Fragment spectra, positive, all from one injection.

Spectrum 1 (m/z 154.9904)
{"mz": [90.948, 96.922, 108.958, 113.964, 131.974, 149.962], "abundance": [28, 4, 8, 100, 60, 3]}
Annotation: Likely inorganic or metal-containing ion. Estimated probability 0.80. Observed at 38 s.

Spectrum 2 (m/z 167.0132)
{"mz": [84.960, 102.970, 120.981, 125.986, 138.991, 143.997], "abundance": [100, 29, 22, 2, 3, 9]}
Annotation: Likely inorganic or metal-containing ion. Estimated probability 0.80. Observed at 44 s.

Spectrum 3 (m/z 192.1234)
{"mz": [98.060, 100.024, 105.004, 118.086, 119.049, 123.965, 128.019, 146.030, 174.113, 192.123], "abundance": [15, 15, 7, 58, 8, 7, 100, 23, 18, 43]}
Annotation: Tentative composition C8H18NO4+. Observed at 46 s.

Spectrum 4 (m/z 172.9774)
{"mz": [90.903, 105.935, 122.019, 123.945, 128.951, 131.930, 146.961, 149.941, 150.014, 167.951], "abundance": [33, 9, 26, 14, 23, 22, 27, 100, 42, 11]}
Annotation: Likely inorganic or metal-containing ion. Estimated probability 0.80. Observed at 47 s.

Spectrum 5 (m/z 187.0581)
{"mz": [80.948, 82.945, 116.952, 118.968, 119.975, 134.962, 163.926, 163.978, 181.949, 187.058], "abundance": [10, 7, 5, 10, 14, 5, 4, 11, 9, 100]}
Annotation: Tentative composition C6H12NaO5+. This scan alone may not settle the call. Observed at 43 s.

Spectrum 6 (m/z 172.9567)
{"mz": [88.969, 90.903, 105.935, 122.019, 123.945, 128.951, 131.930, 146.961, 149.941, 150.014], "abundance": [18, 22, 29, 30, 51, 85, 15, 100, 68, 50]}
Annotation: Likely inorganic or metal-containing ion. Estimated probability 0.80. Observed at 50 s.

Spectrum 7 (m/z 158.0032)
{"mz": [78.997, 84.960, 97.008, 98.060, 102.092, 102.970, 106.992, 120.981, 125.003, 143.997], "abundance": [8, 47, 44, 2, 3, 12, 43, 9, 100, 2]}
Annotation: Likely calcium adduct ion: CaC6H4N3+. Estimated probability 0.67. Observed at 45 s.

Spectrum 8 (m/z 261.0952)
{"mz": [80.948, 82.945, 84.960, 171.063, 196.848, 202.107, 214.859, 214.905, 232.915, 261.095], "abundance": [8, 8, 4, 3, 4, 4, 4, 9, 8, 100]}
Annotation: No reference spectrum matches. Formula: undetermined. Observed at 43 s.

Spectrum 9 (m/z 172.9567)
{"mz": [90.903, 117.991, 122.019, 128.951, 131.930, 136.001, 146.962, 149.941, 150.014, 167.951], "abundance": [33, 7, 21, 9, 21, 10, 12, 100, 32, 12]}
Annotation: Likely inorganic or metal-containing ion. Estimated probability 0.80. Observed at 45 s.

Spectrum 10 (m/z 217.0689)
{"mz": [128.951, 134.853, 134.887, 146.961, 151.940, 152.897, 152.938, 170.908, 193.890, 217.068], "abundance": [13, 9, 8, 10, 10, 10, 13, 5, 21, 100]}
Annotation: Tentative composition C7H14NaO6+. This scan alone may not settle the call. Observed at 47 s.

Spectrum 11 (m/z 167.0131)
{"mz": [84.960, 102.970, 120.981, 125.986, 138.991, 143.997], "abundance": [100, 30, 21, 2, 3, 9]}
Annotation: Likely inorganic or metal-containing ion. Estimated probability 0.80. Observed at 50 s.

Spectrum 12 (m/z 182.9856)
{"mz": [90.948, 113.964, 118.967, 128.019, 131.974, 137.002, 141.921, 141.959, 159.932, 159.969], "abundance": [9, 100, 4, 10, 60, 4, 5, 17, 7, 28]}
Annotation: Likely inorganic or metal-containing ion. This scan alone may not settle the call. Estimated probability 0.78. Observed at 47 s.

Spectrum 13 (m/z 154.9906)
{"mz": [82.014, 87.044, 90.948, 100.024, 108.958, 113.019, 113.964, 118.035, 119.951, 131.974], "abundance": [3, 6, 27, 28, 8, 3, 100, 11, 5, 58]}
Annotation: Likely iron adduct ion: FeC4H7N2O+. Estimated probability 0.89. Observed at 46 s.

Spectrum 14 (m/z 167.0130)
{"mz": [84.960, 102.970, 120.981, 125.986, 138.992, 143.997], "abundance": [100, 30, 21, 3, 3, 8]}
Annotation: Likely inorganic or metal-containing ion. Estimated probability 0.80. Observed at 38 s.

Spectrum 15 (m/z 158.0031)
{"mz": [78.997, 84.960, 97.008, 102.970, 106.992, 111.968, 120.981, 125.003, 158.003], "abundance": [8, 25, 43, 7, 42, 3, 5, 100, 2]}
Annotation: Likely calcium adduct ion: CaC6H4N3+. Estimated probability 0.67. Observed at 51 s.

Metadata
Source given for the study: environmental samples
Acquired on: Q Exactive
Extract: solid phase extraction (PPL), methanol
Method: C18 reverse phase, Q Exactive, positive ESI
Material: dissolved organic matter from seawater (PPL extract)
Title: Lab ETNP 2017 and 2018
Tags: DOM, marine metabolomes
